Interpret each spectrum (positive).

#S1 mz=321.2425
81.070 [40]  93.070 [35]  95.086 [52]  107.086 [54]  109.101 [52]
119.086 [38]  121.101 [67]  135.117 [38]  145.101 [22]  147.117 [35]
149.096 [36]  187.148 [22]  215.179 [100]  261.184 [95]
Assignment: Fragments with one fitting formula: 119.086 C9H11+, 109.101 C8H13+, 107.086 C8H11+, 95.086 C7H11+, 93.070 C7H9+, 81.070 C6H9+. Eluted at 3.3 min.

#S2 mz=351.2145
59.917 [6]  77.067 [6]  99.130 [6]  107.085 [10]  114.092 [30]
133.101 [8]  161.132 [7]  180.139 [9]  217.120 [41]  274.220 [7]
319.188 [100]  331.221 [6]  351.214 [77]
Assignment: Fragments with one fitting formula: 114.092 C6H12NO+, 107.085 C8H11+. Eluted at 3.3 min.

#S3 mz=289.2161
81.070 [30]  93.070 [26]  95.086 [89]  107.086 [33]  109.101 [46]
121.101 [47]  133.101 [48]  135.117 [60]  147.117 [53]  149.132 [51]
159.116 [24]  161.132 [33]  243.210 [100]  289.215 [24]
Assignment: Fragments with one fitting formula: 109.101 C8H13+, 107.086 C8H11+, 95.086 C7H11+, 93.070 C7H9+, 81.070 C6H9+. Eluted at 3.3 min.

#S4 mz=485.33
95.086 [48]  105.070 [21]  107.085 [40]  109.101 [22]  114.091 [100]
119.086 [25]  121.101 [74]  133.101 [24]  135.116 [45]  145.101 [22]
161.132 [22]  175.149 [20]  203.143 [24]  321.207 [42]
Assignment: Fragments with one fitting formula: 119.086 C9H11+, 114.091 C6H12NO+, 109.101 C8H13+, 107.085 C8H11+, 105.070 C8H9+, 95.086 C7H11+. Eluted at 3.3 min.

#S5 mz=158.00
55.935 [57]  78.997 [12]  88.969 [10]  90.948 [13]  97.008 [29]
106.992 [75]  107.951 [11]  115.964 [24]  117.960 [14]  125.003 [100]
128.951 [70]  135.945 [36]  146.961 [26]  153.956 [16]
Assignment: Likely inorganic or metal-containing ion. Eluted at 3.3 min.

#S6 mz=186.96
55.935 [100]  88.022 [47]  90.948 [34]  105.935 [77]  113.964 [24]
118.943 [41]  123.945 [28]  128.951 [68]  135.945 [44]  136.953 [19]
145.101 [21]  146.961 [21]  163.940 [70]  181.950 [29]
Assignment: Likely inorganic or metal-containing ion. Eluted at 3.3 min.

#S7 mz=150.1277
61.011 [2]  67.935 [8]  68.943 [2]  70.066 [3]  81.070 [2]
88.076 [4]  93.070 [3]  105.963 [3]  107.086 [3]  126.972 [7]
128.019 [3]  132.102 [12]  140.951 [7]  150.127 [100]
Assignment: Fragments with one fitting formula: 107.086 C8H11+, 93.070 C7H9+, 81.070 C6H9+, 70.066 C4H8N+. Eluted at 3.3 min.

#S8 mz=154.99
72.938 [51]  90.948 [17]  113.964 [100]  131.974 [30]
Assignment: Likely inorganic or metal-containing ion. Eluted at 3.3 min.

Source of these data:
Source: Euphorbiaceae
MS platform: Q-Exactive Plus
Preparation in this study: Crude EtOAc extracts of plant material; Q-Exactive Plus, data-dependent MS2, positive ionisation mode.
Material: plant crude extract
Method: Q-Exactive Plus, ddMS2, positive mode
Extract: ethyl acetate
Setting: New Caledonia
Title: New Caledonian Euphorbiaceae part1
